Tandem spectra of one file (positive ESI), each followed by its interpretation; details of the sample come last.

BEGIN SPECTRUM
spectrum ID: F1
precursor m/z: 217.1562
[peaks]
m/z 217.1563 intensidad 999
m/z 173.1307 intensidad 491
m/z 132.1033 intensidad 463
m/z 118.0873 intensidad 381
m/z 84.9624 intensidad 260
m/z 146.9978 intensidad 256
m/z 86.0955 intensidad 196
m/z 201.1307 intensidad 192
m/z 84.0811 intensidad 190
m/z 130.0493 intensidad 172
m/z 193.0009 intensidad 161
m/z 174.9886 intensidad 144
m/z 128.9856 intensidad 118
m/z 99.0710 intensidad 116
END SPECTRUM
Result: Tentative composition C10H21N2O3+. This scan alone may not settle the call. Eluted at 59 s.

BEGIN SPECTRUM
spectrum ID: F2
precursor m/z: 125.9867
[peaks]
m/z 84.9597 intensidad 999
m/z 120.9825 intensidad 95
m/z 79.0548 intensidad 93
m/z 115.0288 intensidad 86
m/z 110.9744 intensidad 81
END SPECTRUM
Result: Likely inorganic or metal-containing ion. Eluted at 59 s.

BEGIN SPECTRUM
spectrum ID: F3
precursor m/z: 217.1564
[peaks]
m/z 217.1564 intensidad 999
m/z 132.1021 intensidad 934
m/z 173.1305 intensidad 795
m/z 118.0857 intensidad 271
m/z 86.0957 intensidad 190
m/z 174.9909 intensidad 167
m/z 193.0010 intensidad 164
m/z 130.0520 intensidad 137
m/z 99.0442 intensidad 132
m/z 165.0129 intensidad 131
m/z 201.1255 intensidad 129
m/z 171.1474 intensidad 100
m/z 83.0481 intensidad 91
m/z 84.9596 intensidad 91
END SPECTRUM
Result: Likely formula C10H20N2O3 ([M+H]+, ion C10H21N2O3+). Eluted at 61 s.

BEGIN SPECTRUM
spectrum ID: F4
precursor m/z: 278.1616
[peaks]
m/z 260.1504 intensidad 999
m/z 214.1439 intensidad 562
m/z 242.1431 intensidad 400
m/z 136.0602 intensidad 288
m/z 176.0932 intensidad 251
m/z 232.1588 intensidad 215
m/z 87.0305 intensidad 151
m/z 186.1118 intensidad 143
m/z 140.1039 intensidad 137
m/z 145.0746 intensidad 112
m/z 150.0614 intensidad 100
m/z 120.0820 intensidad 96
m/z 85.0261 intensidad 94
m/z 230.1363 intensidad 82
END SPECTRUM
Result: Ion formula C12H24NO6+; adduct and structure open. This scan alone may not settle the call. Eluted at 62 s.

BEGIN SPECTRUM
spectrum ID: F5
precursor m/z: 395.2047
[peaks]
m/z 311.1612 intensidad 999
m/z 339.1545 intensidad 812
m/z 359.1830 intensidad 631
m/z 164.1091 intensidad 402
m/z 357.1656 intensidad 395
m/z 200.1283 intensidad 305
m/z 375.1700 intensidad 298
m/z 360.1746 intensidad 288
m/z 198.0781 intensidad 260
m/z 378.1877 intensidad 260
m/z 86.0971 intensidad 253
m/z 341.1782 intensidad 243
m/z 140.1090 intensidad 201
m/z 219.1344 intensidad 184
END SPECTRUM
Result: Precursor loses 2 H2O to 359.1830. Low-mass fragments fit 86.0971 C5H12N+. Eluted at 62 s.

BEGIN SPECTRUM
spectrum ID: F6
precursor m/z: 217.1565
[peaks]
m/z 132.1036 intensidad 999 <C6H14NO2+ loss of C4H7NO>
m/z 217.1559 intensidad 772 <C10H21N2O3+ (precursor)>
m/z 173.1300 intensidad 353 <C8H17N2O2+ loss of C2H4O>
m/z 86.0957 intensidad 318
m/z 171.1519 intensidad 156
m/z 118.0863 intensidad 149 <C5H12NO2+ loss of C5H9NO>
m/z 201.1285 intensidad 104
m/z 84.9610 intensidad 99
m/z 176.9831 intensidad 69
m/z 200.1295 intensidad 65 <C10H18NO3+ loss of NH3>
m/z 174.9956 intensidad 61
m/z 193.0001 intensidad 60
m/z 199.1453 intensidad 53 <C10H19N2O2+ loss of H2O>
m/z 119.0885 intensidad 48
END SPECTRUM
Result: Likely formula C10H20N2O3 ([M+H]+, ion C10H21N2O3+). This scan alone may not settle the call. Eluted at 63 s.
Ranked candidates for C10H20N2O3 [M+H]+: 0.05 4-methyl-2-(propan-2-ylcarbamoylamino)pentanoic acid, CC(C)CC(NC(=O)NC(C)C)C(=O)O; 0.05 3-methyl-2-(propan-2-ylcarbamoylamino)pentanoic acid, CCC(C)C(NC(=O)NC(C)C)C(=O)O; 0.90 not listed

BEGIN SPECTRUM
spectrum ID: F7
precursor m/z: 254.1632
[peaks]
m/z 254.1635 intensidad 999 <C11H20N5O2+ (precursor)>
m/z 195.1139 intensidad 518 <C10H15N2O2+ loss of CH5N3>
m/z 120.0818 intensidad 402 <C8H10N+>
m/z 125.0731 intensidad 195
m/z 194.1275 intensidad 148
m/z 237.1412 intensidad 141
m/z 167.1185 intensidad 103 <C9H15N2O+ loss of C2H5N3O>
m/z 83.0479 intensidad 100
m/z 121.0804 intensidad 96
m/z 120.0624 intensidad 91
m/z 163.0758 intensidad 86
m/z 111.1199 intensidad 80
m/z 134.0657 intensidad 75
m/z 117.0935 intensidad 68
END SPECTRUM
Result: Tentative composition C11H20N5O2+. This scan alone may not settle the call. Eluted at 63 s.
Ranked candidates for C11H19N5O2 [M+H]+: 0.24 Verpacamide A, NC(N)=NCCCC1NC(=O)C2CCCN2C1=O; 0.76 not listed

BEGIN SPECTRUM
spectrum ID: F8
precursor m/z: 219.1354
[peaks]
m/z 132.1025 intensidad 999 <C6H14NO2+ loss of C3H5NO2>
m/z 219.1358 intensidad 725 <C9H19N2O4+ (precursor)>
m/z 173.1310 intensidad 719
m/z 86.0969 intensidad 379 <C5H12N+>
m/z 201.1259 intensidad 195
m/z 133.1030 intensidad 66
m/z 136.9537 intensidad 55
m/z 130.0505 intensidad 42 <C5H8NO3+ loss of C4H11NO>
m/z 86.0582 intensidad 41
m/z 178.9977 intensidad 36
m/z 146.9966 intensidad 35
m/z 174.1363 intensidad 35
m/z 179.0166 intensidad 33
m/z 176.9860 intensidad 32
END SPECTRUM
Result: Likely formula C9H18N2O4 ([M+H]+, ion C9H19N2O4+). Likely class: Carboxylic acids and derivatives. This scan alone may not settle the call. Eluted at 64 s.
Ranked candidates for C9H18N2O4 [M+H]+: 0.17 Serylleucine, CC(C)CC(NC(=O)C(N)CO)C(=O)O; 0.15 CC(C)CC(NC(=O)C(O)CN)C(=O)O; 0.68 not listed

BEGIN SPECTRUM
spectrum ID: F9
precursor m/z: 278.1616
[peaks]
m/z 260.1510 intensidad 999 <C12H22NO5+ loss of H2O>
m/z 214.1462 intensidad 395
m/z 242.1417 intensidad 272
m/z 232.1579 intensidad 153
m/z 261.1554 intensidad 118
m/z 145.0748 intensidad 101
m/z 86.0961 intensidad 76 <C5H12N+>
m/z 215.1462 intensidad 58
m/z 243.1437 intensidad 55
m/z 140.1080 intensidad 51 <C8H14NO+>
m/z 150.0589 intensidad 47
m/z 196.1339 intensidad 41 <C11H18NO2+ loss of CH6O4>
m/z 136.0621 intensidad 38
m/z 98.0942 intensidad 30
END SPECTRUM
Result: Tentative composition C12H24NO6+. This scan alone may not settle the call. Eluted at 65 s.

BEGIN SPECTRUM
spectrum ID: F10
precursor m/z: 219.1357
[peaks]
m/z 219.1341 intensidad 999 <C9H19N2O4+ (precursor)>
m/z 173.1298 intensidad 961 <C8H17N2O2+ loss of CH2O2>
m/z 132.1028 intensidad 886 <C6H14NO2+ loss of C3H5NO2>
m/z 86.0962 intensidad 457 <C5H12N+>
m/z 201.1232 intensidad 171
m/z 174.1326 intensidad 101
m/z 118.0873 intensidad 91 <C5H12NO2+>
m/z 178.9800 intensidad 57
m/z 176.1219 intensidad 56
m/z 136.9577 intensidad 55
m/z 100.9909 intensidad 51
m/z 84.9601 intensidad 50
m/z 133.1090 intensidad 50
m/z 179.0290 intensidad 50
END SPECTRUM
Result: Likely formula C9H18N2O4 ([M+H]+, ion C9H19N2O4+). This scan alone may not settle the call. Eluted at 65 s.
Ranked candidates for C9H18N2O4 [M+H]+: 0.18 Serylleucine, CC(C)CC(NC(=O)C(N)CO)C(=O)O; 0.17 CC(C)CC(NC(=O)C(O)CN)C(=O)O; 0.65 not listed

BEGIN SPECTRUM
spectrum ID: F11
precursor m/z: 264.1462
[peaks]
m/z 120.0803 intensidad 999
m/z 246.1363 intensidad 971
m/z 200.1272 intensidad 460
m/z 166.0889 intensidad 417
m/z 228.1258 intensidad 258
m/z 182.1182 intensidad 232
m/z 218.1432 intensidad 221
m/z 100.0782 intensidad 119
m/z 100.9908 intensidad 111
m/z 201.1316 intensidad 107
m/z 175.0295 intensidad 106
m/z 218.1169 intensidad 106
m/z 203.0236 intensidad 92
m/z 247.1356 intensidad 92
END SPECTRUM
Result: Ion formula C11H22NO6+; adduct and structure open. This scan alone may not settle the call. Eluted at 65 s.

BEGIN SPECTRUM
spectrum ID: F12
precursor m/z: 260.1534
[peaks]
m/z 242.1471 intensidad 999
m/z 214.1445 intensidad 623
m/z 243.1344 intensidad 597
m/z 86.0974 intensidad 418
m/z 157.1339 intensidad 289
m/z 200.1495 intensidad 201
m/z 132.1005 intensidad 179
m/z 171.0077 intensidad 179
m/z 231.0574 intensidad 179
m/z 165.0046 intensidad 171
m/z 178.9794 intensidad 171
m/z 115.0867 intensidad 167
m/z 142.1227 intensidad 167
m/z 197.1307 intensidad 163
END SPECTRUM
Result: Low-mass fragments fit 115.0867 C5H11N2O+, 86.0974 C5H12N+. Eluted at 65 s.

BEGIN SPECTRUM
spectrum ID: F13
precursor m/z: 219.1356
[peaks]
m/z 132.1032 intensidad 999 <C6H14NO2+ loss of C3H5NO2>
m/z 219.1351 intensidad 864 <C9H19N2O4+ (precursor)>
m/z 173.1284 intensidad 522
m/z 86.0969 intensidad 395 <C5H12N+>
m/z 201.1230 intensidad 102
m/z 133.1059 intensidad 94
m/z 174.1340 intensidad 59
m/z 87.0558 intensidad 58 <C3H7N2O+>
m/z 136.0912 intensidad 49
m/z 183.0234 intensidad 49
m/z 128.9439 intensidad 41
m/z 87.0998 intensidad 40
m/z 118.9424 intensidad 39
m/z 202.1482 intensidad 37
END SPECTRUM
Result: Tentatively Serylleucine, CC(C)CC(NC(=O)C(N)CO)C(=O)O or a related isomer (C9H18N2O4, [M+H]+). Likely class: Carboxylic acids and derivatives. This scan alone may not settle the call. Eluted at 65 s.
Ranked candidates for C9H18N2O4 [M+H]+: 0.33 Serylleucine, CC(C)CC(NC(=O)C(N)CO)C(=O)O; 0.08 CC(C)CC(NC(=O)C(O)CN)C(=O)O; 0.59 not listed

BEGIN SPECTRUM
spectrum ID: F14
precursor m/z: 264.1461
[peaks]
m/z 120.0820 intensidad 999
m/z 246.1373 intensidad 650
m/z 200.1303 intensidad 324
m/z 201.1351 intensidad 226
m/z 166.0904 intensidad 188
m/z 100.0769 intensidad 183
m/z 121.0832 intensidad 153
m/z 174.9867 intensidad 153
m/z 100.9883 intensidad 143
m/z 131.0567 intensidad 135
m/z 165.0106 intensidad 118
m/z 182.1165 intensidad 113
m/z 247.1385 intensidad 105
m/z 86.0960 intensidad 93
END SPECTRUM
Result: Ion formula C11H22NO6+; adduct and structure open. This scan alone may not settle the call. Eluted at 66 s.

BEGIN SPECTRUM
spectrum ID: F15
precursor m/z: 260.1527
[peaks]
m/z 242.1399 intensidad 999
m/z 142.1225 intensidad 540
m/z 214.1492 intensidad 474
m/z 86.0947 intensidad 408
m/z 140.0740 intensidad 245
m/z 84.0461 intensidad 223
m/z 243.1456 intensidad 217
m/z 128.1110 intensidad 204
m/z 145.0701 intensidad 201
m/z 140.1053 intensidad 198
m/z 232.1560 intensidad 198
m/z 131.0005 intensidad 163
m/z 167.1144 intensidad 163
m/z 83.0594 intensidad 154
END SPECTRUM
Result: Precursor loses C5H8O4 to 128.1110. Eluted at 66 s.

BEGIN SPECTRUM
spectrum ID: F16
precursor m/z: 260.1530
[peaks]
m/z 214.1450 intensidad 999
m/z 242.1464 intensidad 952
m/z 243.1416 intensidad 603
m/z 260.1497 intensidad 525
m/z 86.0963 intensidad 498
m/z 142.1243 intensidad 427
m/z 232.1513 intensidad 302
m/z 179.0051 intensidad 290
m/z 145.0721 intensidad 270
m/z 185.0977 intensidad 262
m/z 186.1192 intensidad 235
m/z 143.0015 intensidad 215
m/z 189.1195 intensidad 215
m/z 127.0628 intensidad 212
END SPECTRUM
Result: Low-mass fragments fit 86.0963 C5H12N+. Eluted at 67 s.

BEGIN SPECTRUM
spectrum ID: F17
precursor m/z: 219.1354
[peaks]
m/z 132.1031 intensidad 999 <C6H14NO2+ loss of C3H5NO2>
m/z 173.1303 intensidad 807 <C8H17N2O2+ loss of CH2O2>
m/z 219.1352 intensidad 725 <C9H19N2O4+ (precursor)>
m/z 86.0968 intensidad 254 <C5H12N+>
m/z 201.1250 intensidad 153 <C9H17N2O3+ loss of H2O>
m/z 133.1068 intensidad 84
m/z 202.1277 intensidad 80
m/z 84.9615 intensidad 58
m/z 202.1516 intensidad 53
m/z 174.1332 intensidad 49
m/z 122.0577 intensidad 46
m/z 118.9411 intensidad 34
m/z 165.0076 intensidad 33
m/z 176.9891 intensidad 32
END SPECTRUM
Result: Tentatively Serylleucine, CC(C)CC(NC(=O)C(N)CO)C(=O)O or a related isomer (C9H18N2O4, [M+H]+). Eluted at 67 s.
Ranked candidates for C9H18N2O4 [M+H]+: 0.68 Serylleucine, CC(C)CC(NC(=O)C(N)CO)C(=O)O; 0.05 Ser-Ile, CCC(C)C(NC(=O)C(N)CO)C(=O)O; 0.27 not listed

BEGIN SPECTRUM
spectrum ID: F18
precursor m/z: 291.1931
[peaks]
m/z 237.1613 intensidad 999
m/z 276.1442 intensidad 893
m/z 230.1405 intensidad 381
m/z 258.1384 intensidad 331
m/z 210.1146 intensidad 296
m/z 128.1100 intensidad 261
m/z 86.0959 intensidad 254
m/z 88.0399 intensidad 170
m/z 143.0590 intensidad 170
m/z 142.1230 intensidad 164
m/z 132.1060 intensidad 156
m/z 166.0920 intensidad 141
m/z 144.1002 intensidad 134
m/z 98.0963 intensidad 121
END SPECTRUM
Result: Ion formula C13H27N2O5+; adduct and structure open. This scan alone may not settle the call. Eluted at 67 s.

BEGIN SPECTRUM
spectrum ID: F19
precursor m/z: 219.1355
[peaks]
m/z 132.1034 intensidad 999 <C6H14NO2+ loss of C3H5NO2>
m/z 173.1295 intensidad 946 <C8H17N2O2+ loss of CH2O2>
m/z 219.1363 intensidad 930 <C9H19N2O4+ (precursor)>
m/z 86.0969 intensidad 639 <C5H12N+>
m/z 133.1059 intensidad 158
m/z 201.1242 intensidad 158 <C9H17N2O3+ loss of H2O>
m/z 118.9383 intensidad 53
m/z 84.9615 intensidad 50
m/z 193.0102 intensidad 41
m/z 162.0113 intensidad 37
m/z 87.0989 intensidad 36
m/z 174.1302 intensidad 35
m/z 125.0053 intensidad 34
m/z 174.0417 intensidad 34
END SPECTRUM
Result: Likely formula C9H18N2O4 ([M+H]+, ion C9H19N2O4+). This scan alone may not settle the call. Eluted at 68 s.
Ranked candidates for C9H18N2O4 [M+H]+: 0.18 Serylleucine, CC(C)CC(NC(=O)C(N)CO)C(=O)O; 0.11 CC(C)CC(NC(=O)C(O)CN)C(=O)O; 0.71 not listed

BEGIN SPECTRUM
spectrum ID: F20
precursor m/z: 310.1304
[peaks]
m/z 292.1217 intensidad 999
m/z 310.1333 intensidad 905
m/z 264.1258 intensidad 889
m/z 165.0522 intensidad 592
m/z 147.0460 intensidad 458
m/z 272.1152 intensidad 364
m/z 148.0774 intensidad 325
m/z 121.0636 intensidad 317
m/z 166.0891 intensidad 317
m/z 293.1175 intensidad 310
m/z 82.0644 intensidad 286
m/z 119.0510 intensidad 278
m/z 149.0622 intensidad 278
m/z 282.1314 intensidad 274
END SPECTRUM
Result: Precursor loses CH2O2 to 264.1258, C6H10O5 to 148.0774. Eluted at 68 s.

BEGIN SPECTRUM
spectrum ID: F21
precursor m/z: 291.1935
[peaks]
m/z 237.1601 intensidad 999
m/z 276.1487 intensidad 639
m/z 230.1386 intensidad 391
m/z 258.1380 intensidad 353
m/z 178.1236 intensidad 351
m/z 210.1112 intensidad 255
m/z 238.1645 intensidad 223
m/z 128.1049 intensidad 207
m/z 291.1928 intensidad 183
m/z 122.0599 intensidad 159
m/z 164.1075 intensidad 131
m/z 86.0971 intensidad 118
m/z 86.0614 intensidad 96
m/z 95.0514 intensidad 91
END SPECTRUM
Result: Tentative composition C13H27N2O5+. This scan alone may not settle the call. Eluted at 68 s.

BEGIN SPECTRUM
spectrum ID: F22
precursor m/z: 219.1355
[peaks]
m/z 132.1028 intensidad 999 <C6H14NO2+ loss of C3H5NO2>
m/z 219.1354 intensidad 639 <C9H19N2O4+ (precursor)>
m/z 173.1305 intensidad 378 <C8H17N2O2+ loss of CH2O2>
m/z 86.0972 intensidad 333 <C5H12N+>
m/z 201.1229 intensidad 88
m/z 174.1338 intensidad 79
m/z 133.1075 intensidad 75
m/z 176.9883 intensidad 63
m/z 84.9591 intensidad 37
END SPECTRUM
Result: Likely formula C9H18N2O4 ([M+H]+, ion C9H19N2O4+). This scan alone may not settle the call. Eluted at 69 s.
Ranked candidates for C9H18N2O4 [M+H]+: 0.18 Serylleucine, CC(C)CC(NC(=O)C(N)CO)C(=O)O; 0.07 CC(C)CC(NC(=O)C(O)CN)C(=O)O; 0.75 not listed

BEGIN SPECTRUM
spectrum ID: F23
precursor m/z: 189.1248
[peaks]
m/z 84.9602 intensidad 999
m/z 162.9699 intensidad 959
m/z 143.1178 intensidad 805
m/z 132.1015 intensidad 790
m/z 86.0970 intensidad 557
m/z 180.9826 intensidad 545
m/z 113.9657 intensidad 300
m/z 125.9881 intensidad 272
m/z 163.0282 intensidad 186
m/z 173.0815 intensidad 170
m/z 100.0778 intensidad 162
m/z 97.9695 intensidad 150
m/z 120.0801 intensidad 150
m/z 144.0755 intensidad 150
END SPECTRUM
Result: Likely formula C8H16N2O3 ([M+H]+, ion C8H17N2O3+). Much of the strong signal is not assigned to this ion. Eluted at 69 s.

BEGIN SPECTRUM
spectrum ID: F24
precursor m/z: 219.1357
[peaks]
m/z 132.1033 intensidad 999 <C6H14NO2+ loss of C3H5NO2>
m/z 219.1349 intensidad 506 <C9H19N2O4+ (precursor)>
m/z 173.1312 intensidad 435
m/z 86.0964 intensidad 229 <C5H12N+>
m/z 201.1258 intensidad 106
m/z 133.1088 intensidad 78
m/z 174.1320 intensidad 47
m/z 87.1003 intensidad 31
END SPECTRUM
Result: Tentatively Serylleucine, CC(C)CC(NC(=O)C(N)CO)C(=O)O or a related isomer (C9H18N2O4, [M+H]+). This scan alone may not settle the call. Eluted at 70 s.
Ranked candidates for C9H18N2O4 [M+H]+: 0.39 Serylleucine, CC(C)CC(NC(=O)C(N)CO)C(=O)O; 0.04 CC(C)CC(NC(=O)C(O)CN)C(=O)O; 0.57 not listed

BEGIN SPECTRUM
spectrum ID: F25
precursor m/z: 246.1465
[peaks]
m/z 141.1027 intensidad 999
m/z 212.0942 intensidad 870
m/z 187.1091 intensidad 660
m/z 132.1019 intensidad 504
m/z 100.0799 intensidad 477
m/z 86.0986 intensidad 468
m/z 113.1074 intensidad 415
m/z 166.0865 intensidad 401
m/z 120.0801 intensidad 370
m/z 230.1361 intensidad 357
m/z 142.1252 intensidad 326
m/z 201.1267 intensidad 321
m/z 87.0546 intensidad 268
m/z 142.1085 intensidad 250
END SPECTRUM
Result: Likely formula C10H19N3O4 ([M+H]+, ion C10H20N3O4+). Eluted at 70 s.

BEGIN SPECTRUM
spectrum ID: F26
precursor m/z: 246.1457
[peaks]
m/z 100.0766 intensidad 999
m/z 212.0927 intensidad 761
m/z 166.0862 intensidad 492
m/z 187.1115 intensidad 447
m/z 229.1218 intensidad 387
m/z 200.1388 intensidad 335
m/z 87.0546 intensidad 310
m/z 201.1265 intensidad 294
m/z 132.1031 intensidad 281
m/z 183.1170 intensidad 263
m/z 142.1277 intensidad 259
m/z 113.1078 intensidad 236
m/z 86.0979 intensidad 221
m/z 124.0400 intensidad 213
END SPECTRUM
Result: Tentatively Asparaginyl-Isoleucine, CCC(C)C(NC(=O)C(N)CC(N)=O)C(=O)O or a related isomer (C10H19N3O4, [M+H]+). Eluted at 71 s.

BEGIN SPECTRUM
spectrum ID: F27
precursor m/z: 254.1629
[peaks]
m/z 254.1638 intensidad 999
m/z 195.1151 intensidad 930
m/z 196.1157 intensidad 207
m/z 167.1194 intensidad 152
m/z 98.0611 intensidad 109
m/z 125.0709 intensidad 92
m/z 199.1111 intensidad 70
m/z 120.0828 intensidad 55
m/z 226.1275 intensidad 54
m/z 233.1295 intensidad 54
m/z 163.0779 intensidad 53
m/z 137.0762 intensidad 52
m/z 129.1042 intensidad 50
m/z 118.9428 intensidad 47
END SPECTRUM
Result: Tentative composition C11H20N5O2+. This scan alone may not settle the call. Eluted at 71 s.

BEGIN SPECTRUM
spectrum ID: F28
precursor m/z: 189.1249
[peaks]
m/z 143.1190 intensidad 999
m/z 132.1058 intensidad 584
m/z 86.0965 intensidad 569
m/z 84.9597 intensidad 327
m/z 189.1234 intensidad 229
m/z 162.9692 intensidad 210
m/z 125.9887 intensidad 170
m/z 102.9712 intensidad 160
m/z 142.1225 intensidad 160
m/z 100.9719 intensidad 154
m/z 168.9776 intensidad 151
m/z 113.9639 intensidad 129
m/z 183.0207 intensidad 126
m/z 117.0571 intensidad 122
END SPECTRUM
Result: Likely formula C8H16N2O3 ([M+H]+, ion C8H17N2O3+). Much of the strong signal is not assigned to this ion. Eluted at 71 s.

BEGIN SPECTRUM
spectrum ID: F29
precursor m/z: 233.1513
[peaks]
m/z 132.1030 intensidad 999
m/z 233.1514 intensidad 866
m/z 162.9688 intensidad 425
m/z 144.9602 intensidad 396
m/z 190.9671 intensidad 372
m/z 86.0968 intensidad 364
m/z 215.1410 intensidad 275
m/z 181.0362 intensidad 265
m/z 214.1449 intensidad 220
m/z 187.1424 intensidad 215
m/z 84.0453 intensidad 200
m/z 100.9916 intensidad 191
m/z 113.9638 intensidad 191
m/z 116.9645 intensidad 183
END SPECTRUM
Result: Tentative composition C10H21N2O4+. Eluted at 72 s.

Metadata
Sample origin: Homo sapiens
Acquired on: maXis
Cesarean delivery: No
Extract: 90% ethanol
Treatment: antibiotic use: Never
Clinical group: rotavirus vaccine responder
Material: stool
Title: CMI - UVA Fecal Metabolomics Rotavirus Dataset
